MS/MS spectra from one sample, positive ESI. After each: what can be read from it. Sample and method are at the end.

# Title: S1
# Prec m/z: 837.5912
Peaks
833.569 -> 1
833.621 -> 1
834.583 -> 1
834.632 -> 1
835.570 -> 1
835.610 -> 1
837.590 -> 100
Tentative composition C42H86NaO14+. Another ion of the same compound would help confirm this. Retention 335 s.

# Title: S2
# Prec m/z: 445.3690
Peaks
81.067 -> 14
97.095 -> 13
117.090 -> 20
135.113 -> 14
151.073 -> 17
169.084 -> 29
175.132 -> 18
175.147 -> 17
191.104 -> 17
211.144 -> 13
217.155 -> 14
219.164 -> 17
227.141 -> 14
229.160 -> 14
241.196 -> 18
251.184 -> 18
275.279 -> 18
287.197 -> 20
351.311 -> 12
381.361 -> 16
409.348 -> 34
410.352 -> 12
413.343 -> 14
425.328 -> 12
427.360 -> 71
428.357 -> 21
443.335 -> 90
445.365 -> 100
Ion formula C29H49O3+; adduct and structure open. This scan alone may not settle the call. Retention 336 s.

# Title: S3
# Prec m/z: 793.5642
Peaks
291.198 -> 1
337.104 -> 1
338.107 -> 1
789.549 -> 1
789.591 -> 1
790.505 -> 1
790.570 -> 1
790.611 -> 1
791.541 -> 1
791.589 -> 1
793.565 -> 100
Ion formula C40H82NaO13+; adduct and structure open. Another ion of the same compound would help confirm this. Retention 336 s.

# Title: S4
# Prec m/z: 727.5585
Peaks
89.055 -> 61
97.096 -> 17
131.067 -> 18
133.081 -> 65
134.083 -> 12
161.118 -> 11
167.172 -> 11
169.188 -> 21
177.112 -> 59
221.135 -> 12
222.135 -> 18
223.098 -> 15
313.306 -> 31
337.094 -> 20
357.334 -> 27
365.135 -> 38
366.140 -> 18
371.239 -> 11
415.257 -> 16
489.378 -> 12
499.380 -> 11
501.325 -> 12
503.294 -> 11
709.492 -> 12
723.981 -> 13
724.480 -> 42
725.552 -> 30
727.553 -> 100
Tentative composition C38H79O12+. This scan alone may not settle the call. Retention 336 s.

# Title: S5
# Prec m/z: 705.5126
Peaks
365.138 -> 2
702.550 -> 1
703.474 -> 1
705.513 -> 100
Tentative composition C36H74NaO11+. Another ion of the same compound would help confirm this. Retention 337 s.

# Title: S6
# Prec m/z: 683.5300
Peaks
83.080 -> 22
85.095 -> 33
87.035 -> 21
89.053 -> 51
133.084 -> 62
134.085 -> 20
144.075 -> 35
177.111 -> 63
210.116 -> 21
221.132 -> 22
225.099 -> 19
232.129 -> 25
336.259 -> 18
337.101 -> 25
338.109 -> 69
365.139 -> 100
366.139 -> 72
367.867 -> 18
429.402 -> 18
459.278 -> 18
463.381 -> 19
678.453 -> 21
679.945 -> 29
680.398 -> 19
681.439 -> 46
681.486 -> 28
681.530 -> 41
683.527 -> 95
Tentative composition C36H75O11+. Retention 337 s.

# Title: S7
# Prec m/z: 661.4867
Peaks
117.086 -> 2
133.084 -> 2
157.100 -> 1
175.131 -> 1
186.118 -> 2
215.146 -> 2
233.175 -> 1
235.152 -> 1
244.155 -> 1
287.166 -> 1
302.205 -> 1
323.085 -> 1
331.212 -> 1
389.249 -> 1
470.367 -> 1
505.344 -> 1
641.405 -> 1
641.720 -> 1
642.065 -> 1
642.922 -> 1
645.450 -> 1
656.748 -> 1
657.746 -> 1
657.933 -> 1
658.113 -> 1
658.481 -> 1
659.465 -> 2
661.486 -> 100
Ion formula C34H70NaO10+; adduct and structure open. Another ion of the same compound would help confirm this. Retention 339 s.

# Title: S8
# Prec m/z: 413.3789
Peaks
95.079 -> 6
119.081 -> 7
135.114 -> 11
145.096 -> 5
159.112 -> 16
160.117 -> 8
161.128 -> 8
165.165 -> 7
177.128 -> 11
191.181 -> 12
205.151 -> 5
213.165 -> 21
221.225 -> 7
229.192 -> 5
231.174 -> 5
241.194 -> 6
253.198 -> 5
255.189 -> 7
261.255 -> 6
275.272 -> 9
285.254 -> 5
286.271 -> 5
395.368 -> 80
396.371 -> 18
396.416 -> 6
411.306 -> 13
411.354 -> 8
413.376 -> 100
Tentative composition C29H49O+. Retention 340 s.
Peak assignments: 413.376 C29H49O+ (precursor); 395.368 C29H47+ loss of H2O; 285.254 C21H33+; 275.272 C20H35+; 261.255 C19H33+; 241.194 C18H25+; 231.174 C16H23O+; 229.192 C17H25+; 221.225 C16H29+; 191.181 C14H23+; 177.128 C12H17O+
Structure candidates for C29H48O [M+H]+, most likely first: 0.14 4,4-dimethyl-8,14-cholestadien-3beta-ol, CC(C)CCCC(C)C1CC=C2C3=C(CCC21C)C1(C)CCC(O)C(C)(C)C1CC3; 0.07 4,4-dimethyl-5alpha-cholesta-8,24-dien-3beta-ol, CC(C)=CCCC(C)C1CCC2C3=C(CCC21C)C1(C)CCC(O)C(C)(C)C1CC3; 0.04 C=CC1CC(O)CC2=CCC3C4CCC(C(C)CCCC(C)C)C4(C)CCC3C21C; 0.03 CC(C)CCCC(C)C1CCC2C3=CC=C4CCC(O)CCC4(C)C(CCC21C)C3; 0.72 none of these

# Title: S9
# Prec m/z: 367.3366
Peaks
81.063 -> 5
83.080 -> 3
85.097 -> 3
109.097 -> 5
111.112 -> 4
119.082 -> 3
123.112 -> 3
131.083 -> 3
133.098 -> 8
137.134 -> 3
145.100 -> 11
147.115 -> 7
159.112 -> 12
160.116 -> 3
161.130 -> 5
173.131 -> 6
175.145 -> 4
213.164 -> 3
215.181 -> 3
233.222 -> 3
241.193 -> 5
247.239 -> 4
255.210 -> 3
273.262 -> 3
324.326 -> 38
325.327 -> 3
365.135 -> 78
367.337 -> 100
Tentative composition C27H43+. This scan alone may not settle the call. Retention 340 s.

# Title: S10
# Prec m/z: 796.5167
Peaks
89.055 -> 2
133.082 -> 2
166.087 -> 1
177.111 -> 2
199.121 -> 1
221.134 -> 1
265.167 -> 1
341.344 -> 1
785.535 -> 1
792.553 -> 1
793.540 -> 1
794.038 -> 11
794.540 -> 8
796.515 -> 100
Tentative composition C45H76NNaO7P+. Another ion of the same compound would help confirm this. Retention 344 s.

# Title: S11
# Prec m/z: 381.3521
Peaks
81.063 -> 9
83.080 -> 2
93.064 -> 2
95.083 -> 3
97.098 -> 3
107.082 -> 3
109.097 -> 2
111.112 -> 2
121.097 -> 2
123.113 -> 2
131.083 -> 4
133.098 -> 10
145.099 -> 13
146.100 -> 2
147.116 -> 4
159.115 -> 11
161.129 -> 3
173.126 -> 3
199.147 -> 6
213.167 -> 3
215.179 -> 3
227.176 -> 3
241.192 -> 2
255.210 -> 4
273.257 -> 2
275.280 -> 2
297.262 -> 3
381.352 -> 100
Tentative composition C28H45+. Retention 349 s.

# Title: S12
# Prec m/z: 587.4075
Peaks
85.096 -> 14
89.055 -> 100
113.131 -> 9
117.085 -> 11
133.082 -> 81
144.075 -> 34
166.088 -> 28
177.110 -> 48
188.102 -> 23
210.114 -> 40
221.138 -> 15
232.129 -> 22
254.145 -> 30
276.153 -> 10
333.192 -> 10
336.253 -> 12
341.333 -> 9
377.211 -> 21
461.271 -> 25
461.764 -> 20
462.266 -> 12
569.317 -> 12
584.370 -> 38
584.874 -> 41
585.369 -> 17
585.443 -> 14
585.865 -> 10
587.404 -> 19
By mass alone: 144.075 C5H10N3O2+, 113.131 C8H17+. No formula scored well. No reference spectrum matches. Retention 352 s.

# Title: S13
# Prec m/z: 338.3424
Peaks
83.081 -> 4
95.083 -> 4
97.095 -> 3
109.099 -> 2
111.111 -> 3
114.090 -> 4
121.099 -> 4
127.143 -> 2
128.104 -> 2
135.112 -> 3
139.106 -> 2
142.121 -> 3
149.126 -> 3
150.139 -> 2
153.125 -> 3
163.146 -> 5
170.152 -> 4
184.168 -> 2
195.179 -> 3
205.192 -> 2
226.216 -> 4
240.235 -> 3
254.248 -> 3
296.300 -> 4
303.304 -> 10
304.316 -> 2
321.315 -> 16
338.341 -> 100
Probably FA 22:1 amide, C22H43NO, as [M+H]+. Retention 355 s.

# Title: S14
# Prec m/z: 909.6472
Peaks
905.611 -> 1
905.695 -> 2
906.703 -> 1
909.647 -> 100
Tentative composition C46H94NaO15+. Another ion of the same compound would help confirm this. Retention 356 s.

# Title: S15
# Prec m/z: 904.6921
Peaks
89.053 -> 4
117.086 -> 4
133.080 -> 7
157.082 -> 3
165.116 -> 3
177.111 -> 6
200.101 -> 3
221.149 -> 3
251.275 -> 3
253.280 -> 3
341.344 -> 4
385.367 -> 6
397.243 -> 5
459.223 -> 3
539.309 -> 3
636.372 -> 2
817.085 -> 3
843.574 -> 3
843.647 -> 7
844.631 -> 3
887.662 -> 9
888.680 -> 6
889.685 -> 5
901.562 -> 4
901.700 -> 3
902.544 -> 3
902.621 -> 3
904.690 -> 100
Tentative composition C46H98NO15+. This scan alone may not settle the call. Retention 357 s.

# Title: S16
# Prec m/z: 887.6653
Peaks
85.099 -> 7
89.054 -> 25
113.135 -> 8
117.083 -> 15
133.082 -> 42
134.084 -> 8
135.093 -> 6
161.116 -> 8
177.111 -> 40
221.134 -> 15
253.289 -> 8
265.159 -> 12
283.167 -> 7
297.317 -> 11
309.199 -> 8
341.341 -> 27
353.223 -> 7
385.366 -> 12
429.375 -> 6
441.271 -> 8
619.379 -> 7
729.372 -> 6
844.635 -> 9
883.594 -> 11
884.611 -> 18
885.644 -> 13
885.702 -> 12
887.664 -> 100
Tentative composition C46H95O15+. Another ion of the same compound would help confirm this. Retention 357 s.

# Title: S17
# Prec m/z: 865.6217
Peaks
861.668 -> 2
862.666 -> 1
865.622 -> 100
Tentative composition C44H90NaO14+. Another ion of the same compound would help confirm this. Retention 358 s.

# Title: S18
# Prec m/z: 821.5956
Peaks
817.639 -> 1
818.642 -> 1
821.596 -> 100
Tentative composition C42H86NaO13+. Another ion of the same compound would help confirm this. Retention 358 s.

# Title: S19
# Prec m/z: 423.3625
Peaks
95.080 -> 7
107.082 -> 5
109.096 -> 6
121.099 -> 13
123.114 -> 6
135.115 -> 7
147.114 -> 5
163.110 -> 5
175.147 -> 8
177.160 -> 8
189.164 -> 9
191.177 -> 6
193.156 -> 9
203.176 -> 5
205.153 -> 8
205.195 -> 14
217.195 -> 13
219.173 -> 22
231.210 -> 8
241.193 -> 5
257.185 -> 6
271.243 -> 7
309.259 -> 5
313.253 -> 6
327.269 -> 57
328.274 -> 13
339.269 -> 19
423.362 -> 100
Ion C30H47O+, likely [M+H]+ of C30H46O; structure open. Retention 358 s.
Peak assignments: 423.362 C30H47O+ (precursor); 339.269 C24H35O+ loss of C6H12; 327.269 C23H35O+ loss of C7H12; 313.253 C22H33O+; 309.259 C23H33+; 271.243 C20H31+; 241.193 C18H25+; 231.210 C17H27+; 219.173 C15H23O+; 217.195 C16H25+; 205.195 C15H25+; 203.176 C15H23+; 193.156 C13H21O+; 191.177 C14H23+; 189.164 C14H21+; 175.147 C13H19+; 163.110 C11H15O+; 135.115 C10H15+

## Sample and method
Source: Homo sapiens
Instrument: maXis
Material: skin
Clinical group: healthy
Dataset: DrugMetabolism
MassIVE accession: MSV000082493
